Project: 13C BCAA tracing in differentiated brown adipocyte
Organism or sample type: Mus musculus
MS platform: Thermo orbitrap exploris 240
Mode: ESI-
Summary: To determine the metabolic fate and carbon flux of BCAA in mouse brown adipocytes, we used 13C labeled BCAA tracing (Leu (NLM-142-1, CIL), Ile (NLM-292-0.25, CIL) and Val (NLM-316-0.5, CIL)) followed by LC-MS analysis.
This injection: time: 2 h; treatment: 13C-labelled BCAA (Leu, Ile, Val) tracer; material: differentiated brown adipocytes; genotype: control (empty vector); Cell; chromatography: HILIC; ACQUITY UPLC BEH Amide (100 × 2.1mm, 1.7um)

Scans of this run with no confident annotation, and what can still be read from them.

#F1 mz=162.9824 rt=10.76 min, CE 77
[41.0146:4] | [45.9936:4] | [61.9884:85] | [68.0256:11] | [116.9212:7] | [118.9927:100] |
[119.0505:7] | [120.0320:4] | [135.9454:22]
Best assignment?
Best ion formula, uncertain: C3F5O2-. The call may need more than this one scan. Much of the strong signal is not assigned to this ion.

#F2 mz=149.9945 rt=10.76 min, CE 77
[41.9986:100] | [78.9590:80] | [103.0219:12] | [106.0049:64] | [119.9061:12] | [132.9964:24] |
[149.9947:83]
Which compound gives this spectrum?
Ion C5N3O3-, likely [M-H]- of C5HN3O3; structure open.

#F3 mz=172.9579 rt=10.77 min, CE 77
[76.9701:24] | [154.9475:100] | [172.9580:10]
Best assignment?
Reads as inorganic or metal-containing ion. Confidence 0.80.

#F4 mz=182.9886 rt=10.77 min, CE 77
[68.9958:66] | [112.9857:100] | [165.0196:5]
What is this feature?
Best ion formula, uncertain: C3HF6O2-. Confidence 0.78.
Annotated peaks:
68.9958 = CF3-
112.9857 = C2F3O2- loss of CHF3

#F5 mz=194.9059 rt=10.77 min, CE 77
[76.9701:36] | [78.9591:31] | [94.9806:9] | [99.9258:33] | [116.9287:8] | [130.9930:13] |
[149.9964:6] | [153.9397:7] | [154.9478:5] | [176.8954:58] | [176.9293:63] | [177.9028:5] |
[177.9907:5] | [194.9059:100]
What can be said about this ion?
Reads as inorganic or metal-containing ion. Confidence 0.80. The spectrum may be mixed.

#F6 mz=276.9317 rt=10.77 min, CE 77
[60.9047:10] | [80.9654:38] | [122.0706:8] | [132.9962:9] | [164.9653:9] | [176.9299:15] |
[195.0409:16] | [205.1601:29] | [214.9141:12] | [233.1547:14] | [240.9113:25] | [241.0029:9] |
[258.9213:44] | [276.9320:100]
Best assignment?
Reads as inorganic or metal-containing ion. Confidence 0.80.

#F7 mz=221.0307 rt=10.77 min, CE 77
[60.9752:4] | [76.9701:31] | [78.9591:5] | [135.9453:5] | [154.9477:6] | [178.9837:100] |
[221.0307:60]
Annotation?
Reads as inorganic or metal-containing ion. Confidence 0.80.

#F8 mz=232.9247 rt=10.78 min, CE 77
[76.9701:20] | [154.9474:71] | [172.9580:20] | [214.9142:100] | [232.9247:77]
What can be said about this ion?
Reads as inorganic or metal-containing ion. Confidence 0.80. The spectrum may be mixed.
